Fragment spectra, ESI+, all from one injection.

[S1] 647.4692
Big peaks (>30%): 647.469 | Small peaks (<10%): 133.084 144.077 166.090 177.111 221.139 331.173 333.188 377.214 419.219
C33H68NaO10+; most likely C33H68O10 as [M+Na]+. No structure assigned. (p = 0.75). tR 596 s.
Possible structures for C33H68O10 [M+Na]+ (probability): CCCCCCCCCCCCCCCOCCOCCOCCOCCOCCOCCOCCOCCOCCO: 0.39; CCCCCCCCCCCCCOCCOCCOCCOCCOCCOCCOCCOCCOCCOCC: 0.12; CCCCCCCCCCCCOCC(C)OCC(C)OCC(C)OCCOCCOCCOCCOCCOCCO: 0.05; not listed: 0.44
Peak formulas, by exact mass: 133.084 C6H13O3+; 221.139 C10H21O5+; 377.214 C16H34NaO8+; 647.469 precursor

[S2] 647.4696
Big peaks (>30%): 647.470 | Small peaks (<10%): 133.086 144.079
C33H68NaO10+; most likely C33H68O10 as [M+Na]+. No structure assigned. This scan alone may not settle the call. (p = 0.72). tR 598 s.
Possible structures for C33H68O10 [M+Na]+ (probability): CCCCCCCCCCCCCCCOCCOCCOCCOCCOCCOCCOCCOCCOCCO: 0.17; CCCCCCCCCCCCOCC(C)OCC(C)OCC(C)OCCOCCOCCOCCOCCOCCO: 0.07; CCCCCCCCCCCCCOCCOCCOCCOCCOCCOCCOCCOCCOCCOCC: 0.06; not listed: 0.70
Peak formulas, by exact mass: 133.086 C6H13O3+; 647.470 precursor

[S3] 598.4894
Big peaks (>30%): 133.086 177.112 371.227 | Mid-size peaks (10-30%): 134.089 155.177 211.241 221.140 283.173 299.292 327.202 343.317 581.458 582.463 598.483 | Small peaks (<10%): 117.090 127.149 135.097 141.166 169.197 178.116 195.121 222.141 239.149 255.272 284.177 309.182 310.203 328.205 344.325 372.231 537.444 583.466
[M+NH4]+ of C31H64O9; a weak lead is CCCCCCCCCCCCCCCOCCOCCOCCOCCOCCOCCOCCOCCO or something close to it. Class: Organooxygen compounds. (p = 0.51). tR 602 s.
Possible structures for C31H64O9 [M+NH4]+ (probability): CCCCCCCCCCCCCCCOCCOCCOCCOCCOCCOCCOCCOCCO: 0.41; not listed: 0.59
Peak formulas, by exact mass: 117.090 C6H13O2+; 195.121 C8H19O5+; 211.241 C15H31+; 239.149 C10H23O6+; 283.173 C12H27O7+; 299.292 C19H39O2+; 327.202 C14H31O8+; 371.227 C16H35O9+; 581.458 C31H65O9+ loss of NH3; 582.463 C30H64NO9+ loss of CH4; 598.483 precursor

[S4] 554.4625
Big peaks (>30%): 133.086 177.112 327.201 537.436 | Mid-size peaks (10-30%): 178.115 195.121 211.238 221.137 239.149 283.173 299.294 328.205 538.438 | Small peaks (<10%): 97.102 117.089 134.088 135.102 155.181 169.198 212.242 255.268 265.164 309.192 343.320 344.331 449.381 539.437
[M+NH4]+ of C29H60O8; a weak lead is CCCCCCCCCCCCCCCOCCOCCOCCOCCOCCOCCOCCO or something close to it. Class: Organooxygen compounds. (p = 0.54). tR 604 s.
Possible structures for C29H60O8 [M+NH4]+ (probability): CCCCCCCCCCCCCCCOCCOCCOCCOCCOCCOCCOCCO: 0.54; not listed: 0.46
Peak formulas, by exact mass: 97.102 C7H13+; 117.089 C6H13O2+; 135.102 C6H15O3+; 155.181 C11H23+; 195.121 C8H19O5+; 239.149 C10H23O6+; 255.268 C17H35O+; 265.164 C12H25O6+; 283.173 C12H27O7+; 299.294 C19H39O2+; 327.201 C14H31O8+; 449.381 C25H53O6+; 537.436 C29H61O8+ loss of NH3

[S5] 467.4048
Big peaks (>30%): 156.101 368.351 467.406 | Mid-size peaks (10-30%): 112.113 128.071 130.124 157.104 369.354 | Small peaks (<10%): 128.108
Fragments with one fitting formula: 130.124 C7H16NO+, 112.113 C7H14N+. tR 757 s.

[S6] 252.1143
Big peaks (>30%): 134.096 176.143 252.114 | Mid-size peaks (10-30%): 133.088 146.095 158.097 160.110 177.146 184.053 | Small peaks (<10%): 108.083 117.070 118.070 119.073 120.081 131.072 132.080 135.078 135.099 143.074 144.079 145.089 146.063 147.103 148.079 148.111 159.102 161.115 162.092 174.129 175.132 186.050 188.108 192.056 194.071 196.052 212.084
Tentative formulas, best first: C14H19ClNO+ 0.41. Mass differences fit C5H8 to 184.053. tR 853 s.

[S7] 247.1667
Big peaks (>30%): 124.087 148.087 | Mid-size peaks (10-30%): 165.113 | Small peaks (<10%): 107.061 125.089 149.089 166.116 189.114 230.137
Tentative composition C12H19N6+. (p = 0.74). tR 856 s.
Peak formulas, by exact mass: 107.061 C6H7N2+; 124.087 C6H10N3+; 148.087 C8H10N3+ loss of C4H9N3; 165.113 C8H13N4+ loss of C4H6N2; 189.114 C10H13N4+ loss of C2H6N2

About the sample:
Species named by the depositors: Homo sapiens
Mass spectrometer: maXis
Health: no asthma
Material: child mattress dust
Data set: Mattress Dust
